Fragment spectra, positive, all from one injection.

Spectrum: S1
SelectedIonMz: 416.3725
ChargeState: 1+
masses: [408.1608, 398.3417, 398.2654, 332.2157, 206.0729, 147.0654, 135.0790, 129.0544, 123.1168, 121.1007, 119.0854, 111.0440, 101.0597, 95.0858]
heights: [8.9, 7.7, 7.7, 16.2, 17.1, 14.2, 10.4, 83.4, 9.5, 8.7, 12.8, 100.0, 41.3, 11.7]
annotation: [null, null, null, null, null, "C6H11O4+", null, "C6H9O3+", "C9H15+", "C9H13+", "C9H11+", "C6H7O2+", "C5H9O2+", "C7H11+"]
Call: C24H50NO4+; most likely C24H46O4 as [M+NH4]+. No structure assigned. Class: Fatty Acyls. (p = 0.81). Elutes at 1950 s.
Ranked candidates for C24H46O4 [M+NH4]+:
- 6-octadecoxy-6-oxohexanoic acid, CCCCCCCCCCCCCCCCCCOC(=O)CCCCC(=O)O (0.07)
- 6-(16-methylheptadecoxy)-6-oxohexanoic acid, CC(C)CCCCCCCCCCCCCCCOC(=O)CCCCC(=O)O (0.07)
- bis(7-methyloctyl) hexanedioate, CC(C)CCCCCCOC(=O)CCCCC(=O)OCCCCCCC(C)C (0.06)
- other (0.80)

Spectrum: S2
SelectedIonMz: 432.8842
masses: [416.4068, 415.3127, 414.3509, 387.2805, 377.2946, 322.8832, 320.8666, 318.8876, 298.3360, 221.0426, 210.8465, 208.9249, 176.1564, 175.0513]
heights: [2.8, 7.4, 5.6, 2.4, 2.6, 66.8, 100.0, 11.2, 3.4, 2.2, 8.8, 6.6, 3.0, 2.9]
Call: Reads as inorganic or metal-containing ion. This scan alone may not settle the call. (p = 0.78). Elutes at 2039 s.

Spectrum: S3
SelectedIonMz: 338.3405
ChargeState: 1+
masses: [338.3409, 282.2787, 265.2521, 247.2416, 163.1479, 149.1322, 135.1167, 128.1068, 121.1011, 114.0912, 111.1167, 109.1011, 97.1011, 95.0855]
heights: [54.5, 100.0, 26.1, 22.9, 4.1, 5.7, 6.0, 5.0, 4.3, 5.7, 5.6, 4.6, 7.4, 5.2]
annotation: ["C22H44NO+ (precursor)", "C18H36NO+ loss of C4H8", "C18H33O+ loss of C4H11N", null, "C12H19+", "C11H17+", "C10H15+", "C7H14NO+", "C9H13+", "C6H12NO+", "C8H15+", "C8H13+", "C7H13+", "C7H11+"]
Call: C22H44NO+; most likely C22H43NO as [M+H]+. No structure assigned. (p = 0.95). Elutes at 1964 s.
Ranked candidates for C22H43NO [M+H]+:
- N-tert-butyloctadec-9-enamide, CCCCCCCCC=CCCCCCCCC(=O)NC(C)(C)C (0.12)
- other (0.88)

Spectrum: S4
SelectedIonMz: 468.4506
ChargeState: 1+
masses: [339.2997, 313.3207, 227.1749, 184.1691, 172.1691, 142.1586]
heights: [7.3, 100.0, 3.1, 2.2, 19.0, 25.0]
annotation: ["C20H39N2O2+", "C19H41N2O+", null, null, "C10H22NO+", "C9H20N+"]
Call: Ion formula probably C28H58N3O2+. Class: Carboxylic acids and derivatives. (p = 0.62). Elutes at 1932 s.

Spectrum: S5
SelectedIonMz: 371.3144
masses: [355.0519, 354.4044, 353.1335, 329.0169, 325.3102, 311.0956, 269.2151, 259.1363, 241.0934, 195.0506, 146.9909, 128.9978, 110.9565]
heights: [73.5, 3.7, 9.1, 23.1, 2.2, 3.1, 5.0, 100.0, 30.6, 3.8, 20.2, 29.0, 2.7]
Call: The ion is C22H43O4+. This scan alone may not settle the call. Much of the strong signal is not assigned to this ion. Elutes at 1983 s.

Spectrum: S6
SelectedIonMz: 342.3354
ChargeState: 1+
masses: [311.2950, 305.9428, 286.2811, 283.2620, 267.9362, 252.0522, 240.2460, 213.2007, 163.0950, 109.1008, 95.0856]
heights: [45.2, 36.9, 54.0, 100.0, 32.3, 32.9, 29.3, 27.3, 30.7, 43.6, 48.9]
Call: The ion is C21H44NO2+. Elutes at 1908 s.

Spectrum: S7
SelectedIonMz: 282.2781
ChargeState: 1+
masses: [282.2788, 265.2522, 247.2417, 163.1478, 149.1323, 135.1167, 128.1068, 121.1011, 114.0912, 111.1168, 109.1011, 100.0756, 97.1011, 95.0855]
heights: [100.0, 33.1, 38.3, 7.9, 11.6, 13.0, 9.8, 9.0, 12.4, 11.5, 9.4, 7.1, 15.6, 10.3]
annotation: ["C18H36NO+ (precursor)", "C18H33O+ loss of NH3", "C18H31+ loss of H2O + NH3", null, "C11H17+", "C10H15+", "C7H14NO+", "C9H13+", "C6H12NO+", "C8H15+", "C8H13+", "C5H10NO+", "C7H13+", "C7H11+"]
Call: A weak lead: FA 18:1 amide, C18H35NO, [M+H]+. (p = 0.53). Elutes at 1968 s.

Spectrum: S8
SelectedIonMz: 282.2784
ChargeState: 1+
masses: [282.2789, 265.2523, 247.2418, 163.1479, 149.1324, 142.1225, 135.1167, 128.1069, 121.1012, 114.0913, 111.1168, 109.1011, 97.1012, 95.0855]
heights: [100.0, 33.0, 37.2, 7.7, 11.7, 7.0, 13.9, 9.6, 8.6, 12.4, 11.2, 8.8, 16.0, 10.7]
annotation: ["C18H36NO+ (precursor)", "C18H33O+ loss of NH3", "C18H31+ loss of H2O + NH3", null, "C11H17+", "C8H16NO+", "C10H15+", "C7H14NO+", "C9H13+", "C6H12NO+", "C8H15+", "C8H13+", "C7H13+", "C7H11+"]
Call: A weak lead: FA 18:1 amide, C18H35NO, [M+H]+. (p = 0.50). Elutes at 2034 s.

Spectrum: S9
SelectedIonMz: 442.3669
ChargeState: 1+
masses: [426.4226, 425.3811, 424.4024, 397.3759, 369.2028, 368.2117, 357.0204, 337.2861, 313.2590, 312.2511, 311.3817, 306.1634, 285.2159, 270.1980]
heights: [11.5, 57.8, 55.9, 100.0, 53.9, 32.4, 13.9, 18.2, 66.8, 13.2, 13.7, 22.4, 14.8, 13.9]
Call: Ion formula probably C29H48NO2+. This scan alone may not settle the call. Much of the strong signal is not assigned to this ion. Elutes at 1999 s.

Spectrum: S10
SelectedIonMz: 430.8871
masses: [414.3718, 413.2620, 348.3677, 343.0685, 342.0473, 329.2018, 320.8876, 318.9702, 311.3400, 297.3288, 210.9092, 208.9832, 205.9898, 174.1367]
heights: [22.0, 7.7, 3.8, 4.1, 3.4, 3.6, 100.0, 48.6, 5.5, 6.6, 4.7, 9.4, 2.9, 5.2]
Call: Reads as inorganic or metal-containing ion. This scan alone may not settle the call. (p = 0.78). Elutes at 2024 s.

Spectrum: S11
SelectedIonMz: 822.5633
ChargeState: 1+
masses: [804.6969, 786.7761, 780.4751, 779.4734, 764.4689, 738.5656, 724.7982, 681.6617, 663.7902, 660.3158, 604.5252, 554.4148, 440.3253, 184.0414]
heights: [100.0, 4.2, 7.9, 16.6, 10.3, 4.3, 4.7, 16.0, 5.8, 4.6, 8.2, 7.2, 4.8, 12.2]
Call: Ion formula probably C46H81NO9P+. This scan alone may not settle the call. Much of the strong signal is not assigned to this ion. Elutes at 2045 s.

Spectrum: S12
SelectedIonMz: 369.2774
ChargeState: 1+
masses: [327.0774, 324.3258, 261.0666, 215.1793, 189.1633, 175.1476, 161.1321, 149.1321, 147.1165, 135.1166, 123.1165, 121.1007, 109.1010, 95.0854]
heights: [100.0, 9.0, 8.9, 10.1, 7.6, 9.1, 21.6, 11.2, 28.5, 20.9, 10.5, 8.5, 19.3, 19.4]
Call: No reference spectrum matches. No formula scored well. Small ions: 161.1321 C12H17+, 149.1321 C11H17+, 147.1165 C11H15+, 135.1166 C10H15+, 123.1165 C9H15+, 121.1007 C9H13+, 109.1010 C8H13+, 95.0854 C7H11+. Elutes at 2013 s.

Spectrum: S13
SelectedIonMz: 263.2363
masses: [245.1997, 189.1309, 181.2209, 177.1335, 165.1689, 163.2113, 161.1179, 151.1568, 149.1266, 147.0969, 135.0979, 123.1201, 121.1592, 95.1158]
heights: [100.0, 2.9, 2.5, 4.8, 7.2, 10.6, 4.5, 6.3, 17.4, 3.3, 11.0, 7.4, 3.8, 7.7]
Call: The ion is C18H31O+. This scan alone may not settle the call. Much of the strong signal is not assigned to this ion. Elutes at 2030 s.

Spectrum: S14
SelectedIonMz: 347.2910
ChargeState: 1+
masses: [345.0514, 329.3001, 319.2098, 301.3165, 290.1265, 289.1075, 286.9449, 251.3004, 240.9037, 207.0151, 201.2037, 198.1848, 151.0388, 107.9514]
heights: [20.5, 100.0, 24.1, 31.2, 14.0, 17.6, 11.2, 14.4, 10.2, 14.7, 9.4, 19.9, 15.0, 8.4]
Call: Ion formula probably C21H40NaO2+. This ion alone may not settle the call. Much of the strong signal is not assigned to this ion. Elutes at 1918 s.

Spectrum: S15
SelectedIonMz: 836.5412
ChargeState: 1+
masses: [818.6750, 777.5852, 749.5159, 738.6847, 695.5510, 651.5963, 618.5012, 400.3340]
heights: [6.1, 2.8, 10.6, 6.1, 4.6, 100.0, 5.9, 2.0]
annotation: [null, null, null, null, "C45H76O3P+", "C44H77NO2+•", null, null]
Call: C46H79NO10P+; most likely C46H78NO10P as [M+H]+. No structure assigned. Class: Glycerophospholipids. This scan alone may not settle the call. (p = 0.92). Elutes at 1994 s.

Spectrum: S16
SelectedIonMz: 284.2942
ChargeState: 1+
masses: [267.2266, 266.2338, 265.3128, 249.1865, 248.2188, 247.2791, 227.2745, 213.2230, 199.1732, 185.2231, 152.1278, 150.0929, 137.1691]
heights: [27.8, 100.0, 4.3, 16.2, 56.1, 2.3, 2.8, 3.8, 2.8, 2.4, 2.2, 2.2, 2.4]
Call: Ion formula probably C18H38NO+. Much of the strong signal is not assigned to this ion. Elutes at 2009 s.

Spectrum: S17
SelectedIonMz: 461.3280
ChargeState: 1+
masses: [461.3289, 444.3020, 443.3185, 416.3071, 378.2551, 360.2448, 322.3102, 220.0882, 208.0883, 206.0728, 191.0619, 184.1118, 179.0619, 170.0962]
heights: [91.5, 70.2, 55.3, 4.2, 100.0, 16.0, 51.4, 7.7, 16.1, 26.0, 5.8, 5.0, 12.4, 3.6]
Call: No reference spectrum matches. Ranked ion formulas (unconfirmed): C28H46ClN2O+, score 0.58. The first would be C28H45ClN2O as [M+H]+. If C28H46ClN2O+: fragments: 444.3020 C28H43ClNO+, 443.3185 C28H44ClN2+, 416.3071 C27H43ClN+, 378.2551 C23H37ClNO+, 360.2448 C23H35ClN+, 322.3102 C21H40NO+, 220.0882 C13H15ClN+, 208.0883 C12H15ClN+, 206.0728 C12H13ClN+, 191.0619 C12H12Cl+, 184.1118 C13H14N+, 179.0619 C11H12Cl+. Losses from the precursor: NH3 to 444.3020, H2O to 443.3185. Elutes at 1962 s.

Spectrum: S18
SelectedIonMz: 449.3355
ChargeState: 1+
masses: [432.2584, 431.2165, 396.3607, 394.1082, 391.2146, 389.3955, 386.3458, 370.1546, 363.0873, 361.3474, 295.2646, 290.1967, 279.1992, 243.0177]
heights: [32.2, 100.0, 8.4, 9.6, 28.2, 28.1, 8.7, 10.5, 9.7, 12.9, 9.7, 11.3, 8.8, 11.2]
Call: Ion formula probably C26H45N2O4+. This scan alone may not settle the call. Elutes at 2005 s.

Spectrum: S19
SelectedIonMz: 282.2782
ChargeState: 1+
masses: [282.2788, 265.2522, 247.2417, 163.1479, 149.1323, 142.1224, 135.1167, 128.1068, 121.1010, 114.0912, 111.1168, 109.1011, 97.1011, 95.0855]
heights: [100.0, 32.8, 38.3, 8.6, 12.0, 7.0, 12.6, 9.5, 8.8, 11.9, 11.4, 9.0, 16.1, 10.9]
annotation: ["C18H36NO+ (precursor)", "C18H33O+ loss of NH3", "C18H31+ loss of H2O + NH3", null, "C11H17+", "C8H16NO+", "C10H15+", "C7H14NO+", "C9H13+", "C6H12NO+", "C8H15+", "C8H13+", "C7H13+", "C7H11+"]
Call: A weak lead: FA 18:1 amide, C18H35NO, [M+H]+. (p = 0.50). Elutes at 1906 s.

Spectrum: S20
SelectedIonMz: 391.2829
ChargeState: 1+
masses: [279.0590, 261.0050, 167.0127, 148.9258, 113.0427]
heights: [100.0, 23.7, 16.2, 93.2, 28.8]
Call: Ion formula probably C24H39O4+. This scan alone may not settle the call. Much of the strong signal is not assigned to this ion. Elutes at 1922 s.

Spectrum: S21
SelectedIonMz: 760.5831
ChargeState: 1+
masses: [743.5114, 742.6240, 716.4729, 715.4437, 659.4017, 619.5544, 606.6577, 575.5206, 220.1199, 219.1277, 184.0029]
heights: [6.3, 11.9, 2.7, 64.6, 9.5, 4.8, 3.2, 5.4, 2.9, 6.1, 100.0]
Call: The ion is C42H83NO8P+. Elutes at 1964 s.

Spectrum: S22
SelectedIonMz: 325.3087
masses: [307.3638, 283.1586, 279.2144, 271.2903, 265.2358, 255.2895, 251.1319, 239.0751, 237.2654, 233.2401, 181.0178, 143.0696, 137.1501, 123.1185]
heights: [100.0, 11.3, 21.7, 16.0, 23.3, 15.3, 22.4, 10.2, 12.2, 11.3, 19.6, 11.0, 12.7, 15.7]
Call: Ion formula probably C21H41O2+. This scan alone may not settle the call. Much of the strong signal is not assigned to this ion. Elutes at 2027 s.

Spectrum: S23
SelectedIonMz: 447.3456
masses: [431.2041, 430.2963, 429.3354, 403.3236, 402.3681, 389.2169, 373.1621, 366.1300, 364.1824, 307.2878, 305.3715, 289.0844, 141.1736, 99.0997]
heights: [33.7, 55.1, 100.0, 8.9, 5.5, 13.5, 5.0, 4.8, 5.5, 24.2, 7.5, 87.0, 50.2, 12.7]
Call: The ion is C28H47O4+. Much of the strong signal is not assigned to this ion. Elutes at 1927 s.

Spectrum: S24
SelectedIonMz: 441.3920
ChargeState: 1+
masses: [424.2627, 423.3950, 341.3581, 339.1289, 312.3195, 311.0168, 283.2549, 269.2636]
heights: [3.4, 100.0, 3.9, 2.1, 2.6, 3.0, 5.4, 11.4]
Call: Ion formula probably C27H53O4+. This scan alone may not settle the call. Much of the strong signal is not assigned to this ion. Elutes at 1919 s.

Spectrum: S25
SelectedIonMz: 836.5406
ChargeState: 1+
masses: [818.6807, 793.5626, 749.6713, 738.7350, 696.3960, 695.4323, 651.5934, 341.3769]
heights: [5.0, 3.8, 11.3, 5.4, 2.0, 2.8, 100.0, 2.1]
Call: The ion is C46H79NO10P+. This scan alone may not settle the call. Elutes at 1932 s.

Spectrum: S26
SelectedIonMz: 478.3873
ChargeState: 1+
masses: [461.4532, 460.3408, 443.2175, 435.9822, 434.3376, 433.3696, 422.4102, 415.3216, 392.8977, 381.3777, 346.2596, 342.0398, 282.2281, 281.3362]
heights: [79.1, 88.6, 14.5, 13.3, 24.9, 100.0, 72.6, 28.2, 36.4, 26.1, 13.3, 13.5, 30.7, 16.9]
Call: Ion formula probably C29H52NO4+. This scan alone may not settle the call. Elutes at 1903 s.

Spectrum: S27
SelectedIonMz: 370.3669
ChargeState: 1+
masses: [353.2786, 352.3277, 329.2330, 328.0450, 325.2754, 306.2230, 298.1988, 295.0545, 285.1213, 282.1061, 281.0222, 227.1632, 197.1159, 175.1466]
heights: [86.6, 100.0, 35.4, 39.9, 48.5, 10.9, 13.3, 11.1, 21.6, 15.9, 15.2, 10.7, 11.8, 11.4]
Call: Ion formula probably C23H48NO2+. Much of the strong signal is not assigned to this ion. Elutes at 1916 s.

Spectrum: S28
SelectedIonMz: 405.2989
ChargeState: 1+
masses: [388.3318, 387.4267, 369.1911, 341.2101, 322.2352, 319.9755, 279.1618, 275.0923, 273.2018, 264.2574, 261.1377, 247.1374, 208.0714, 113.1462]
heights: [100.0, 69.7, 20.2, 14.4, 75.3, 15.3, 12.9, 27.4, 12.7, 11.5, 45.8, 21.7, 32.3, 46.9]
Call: Ion formula probably C25H41O4+. This scan alone may not settle the call. Elutes at 2010 s.

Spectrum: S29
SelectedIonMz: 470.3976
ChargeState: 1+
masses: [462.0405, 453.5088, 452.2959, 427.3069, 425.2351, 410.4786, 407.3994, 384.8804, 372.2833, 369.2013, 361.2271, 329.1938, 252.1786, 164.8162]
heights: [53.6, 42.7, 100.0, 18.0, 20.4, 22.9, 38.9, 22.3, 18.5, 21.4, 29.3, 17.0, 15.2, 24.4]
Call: Ion formula probably C31H52NO2+. This scan alone may not settle the call. Elutes at 2002 s.

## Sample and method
Sample origin: Mus musculus
MS platform: LTQ Orbitrap Velos
Study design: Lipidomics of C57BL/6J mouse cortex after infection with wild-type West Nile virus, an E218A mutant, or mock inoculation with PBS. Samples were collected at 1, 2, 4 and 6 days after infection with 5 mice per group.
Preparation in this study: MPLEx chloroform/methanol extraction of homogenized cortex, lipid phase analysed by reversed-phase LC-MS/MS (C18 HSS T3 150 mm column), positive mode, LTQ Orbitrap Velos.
Treatment: mock (PBS)
Extract: MPLEx chloroform/methanol, lipid phase
Material: brain cortex
Method: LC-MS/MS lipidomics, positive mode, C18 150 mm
Strain: C57BL/6J
Time: 1 days
Study: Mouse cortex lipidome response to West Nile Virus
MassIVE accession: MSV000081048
